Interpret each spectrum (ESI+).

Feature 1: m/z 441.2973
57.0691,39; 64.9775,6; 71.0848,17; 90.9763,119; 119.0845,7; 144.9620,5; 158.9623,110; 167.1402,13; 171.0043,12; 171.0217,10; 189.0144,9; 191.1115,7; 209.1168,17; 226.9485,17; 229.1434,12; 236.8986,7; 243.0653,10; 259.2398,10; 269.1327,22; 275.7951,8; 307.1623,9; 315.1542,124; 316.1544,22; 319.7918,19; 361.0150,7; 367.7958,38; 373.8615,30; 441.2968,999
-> Tentatively Bis(3,5,5-trimethylhexyl) phthalate, CC(CCOC(=O)c1ccccc1C(=O)OCCC(C)CC(C)(C)C)CC(C)(C)C or a related isomer (C26H42O4, [M+Na]+).

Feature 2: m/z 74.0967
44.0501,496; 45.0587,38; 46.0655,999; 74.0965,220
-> Ion formula C4H12N+; adduct and structure open. May be an in-source fragment. Estimated probability 0.98.
Peak formulas, by exact mass: 44.0501 = C2H6N+; 46.0655 = C2H8N+; 74.0965 = C4H12N+ (precursor)

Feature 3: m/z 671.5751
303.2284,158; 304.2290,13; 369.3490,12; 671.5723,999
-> Tentatively the lipid CE 18:2 (C45H76O2, [M+Na]+). Estimated probability 0.67.

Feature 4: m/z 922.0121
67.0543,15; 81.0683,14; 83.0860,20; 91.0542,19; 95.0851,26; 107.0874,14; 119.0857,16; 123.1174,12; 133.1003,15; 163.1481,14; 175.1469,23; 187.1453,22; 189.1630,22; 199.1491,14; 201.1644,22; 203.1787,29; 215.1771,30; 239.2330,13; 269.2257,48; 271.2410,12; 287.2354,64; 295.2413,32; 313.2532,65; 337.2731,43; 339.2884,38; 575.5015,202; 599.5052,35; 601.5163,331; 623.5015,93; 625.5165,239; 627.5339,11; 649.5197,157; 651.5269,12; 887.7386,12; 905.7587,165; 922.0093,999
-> Small ions: 91.0542 C7H7+, 83.0860 C6H11+.

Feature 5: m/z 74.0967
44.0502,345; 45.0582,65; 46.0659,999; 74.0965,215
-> Ion formula C4H12N+; adduct and structure open. May be an in-source fragment. Estimated probability 0.98.
Peak formulas, by exact mass: 44.0502 = C2H6N+; 46.0659 = C2H8N+; 74.0965 = C4H12N+ (precursor)

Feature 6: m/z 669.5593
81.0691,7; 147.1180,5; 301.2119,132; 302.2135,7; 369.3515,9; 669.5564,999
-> Tentatively the lipid CE 18:3 (C45H74O2, [M+Na]+). Estimated probability 0.54.
Peak formulas, by exact mass: 81.0691 = C6H9+; 301.2119 = C18H30NaO2+; 669.5564 = C45H74NaO2+ (precursor)

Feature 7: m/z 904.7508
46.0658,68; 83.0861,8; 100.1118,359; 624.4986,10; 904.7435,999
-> Small ions: 100.1118 C6H14N+, 46.0658 C2H8N+.

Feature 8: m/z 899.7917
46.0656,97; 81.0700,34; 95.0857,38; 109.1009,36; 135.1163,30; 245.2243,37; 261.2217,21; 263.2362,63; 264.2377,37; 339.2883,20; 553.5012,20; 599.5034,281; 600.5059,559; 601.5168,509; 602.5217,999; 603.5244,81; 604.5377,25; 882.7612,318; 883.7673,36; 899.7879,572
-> Losses from the precursor: NH3 to 882.7612. Small ions: 46.0656 C2H8N+.

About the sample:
Species: Homo sapiens
Acquired on: 6545 Q-TOF LC/MS
Project: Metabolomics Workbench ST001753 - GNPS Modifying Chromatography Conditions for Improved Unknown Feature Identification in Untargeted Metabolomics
Tags: GNPS
